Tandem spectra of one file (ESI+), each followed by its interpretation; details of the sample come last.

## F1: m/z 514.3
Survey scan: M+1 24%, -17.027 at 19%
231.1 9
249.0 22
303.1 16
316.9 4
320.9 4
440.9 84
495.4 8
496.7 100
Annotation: Best ion formula, uncertain: C23H40N5O8+. The call may need more than this one scan. RT 32.0 min. Energy setting: 35.

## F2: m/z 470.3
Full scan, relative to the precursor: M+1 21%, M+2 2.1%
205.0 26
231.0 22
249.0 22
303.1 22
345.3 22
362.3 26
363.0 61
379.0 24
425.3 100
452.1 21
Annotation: Best ion formula, uncertain: C21H36N5O7+. The call may need more than this one scan. RT 32.4 min. Energy setting: 35.

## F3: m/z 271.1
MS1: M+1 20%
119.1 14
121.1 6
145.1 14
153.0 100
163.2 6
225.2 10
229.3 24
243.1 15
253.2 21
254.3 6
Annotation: Best ion formula, uncertain: C15H11O5+. The call may need more than this one scan. RT 32.4 min. Energy setting: 35.

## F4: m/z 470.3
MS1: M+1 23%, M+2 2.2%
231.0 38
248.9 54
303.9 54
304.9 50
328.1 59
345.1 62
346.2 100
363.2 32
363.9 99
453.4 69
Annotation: Best ion formula, uncertain: C20H40NO11+. The call may need more than this one scan. RT 31.9 min. Energy setting: 35.

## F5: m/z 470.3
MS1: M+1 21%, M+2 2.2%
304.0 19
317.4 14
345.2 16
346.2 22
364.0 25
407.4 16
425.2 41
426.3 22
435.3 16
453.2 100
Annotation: Best ion formula, uncertain: C20H40NO11+. The call may need more than this one scan. RT 32.2 min. Energy setting: 35.

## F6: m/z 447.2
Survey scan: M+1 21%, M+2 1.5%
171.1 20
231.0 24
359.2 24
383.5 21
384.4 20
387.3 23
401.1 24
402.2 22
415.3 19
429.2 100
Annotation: Best ion formula, uncertain: C22H31N4O6+. The call may need more than this one scan. RT 32.1 min. Energy setting: 35.

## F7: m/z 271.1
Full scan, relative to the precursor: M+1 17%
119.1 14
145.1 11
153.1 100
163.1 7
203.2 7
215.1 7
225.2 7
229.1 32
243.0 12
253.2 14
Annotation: Best ion formula, uncertain: C15H11O5+. The call may need more than this one scan. RT 32.4 min. Energy setting: 35.

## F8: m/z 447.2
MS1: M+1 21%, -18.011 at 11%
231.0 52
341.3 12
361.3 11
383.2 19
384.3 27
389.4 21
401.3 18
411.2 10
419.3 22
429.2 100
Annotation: Best ion formula, uncertain: C21H35O10+. The call may need more than this one scan. RT 32.0 min. Energy setting: 35.

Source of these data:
Listed for the study as a whole: Medicago truncatula, blank sample
MS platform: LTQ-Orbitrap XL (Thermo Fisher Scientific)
Sample: organism: Medicago truncatula; tissue: shoot; cultivar: Jemalong A17; treatment: Unlabeled
Dataset: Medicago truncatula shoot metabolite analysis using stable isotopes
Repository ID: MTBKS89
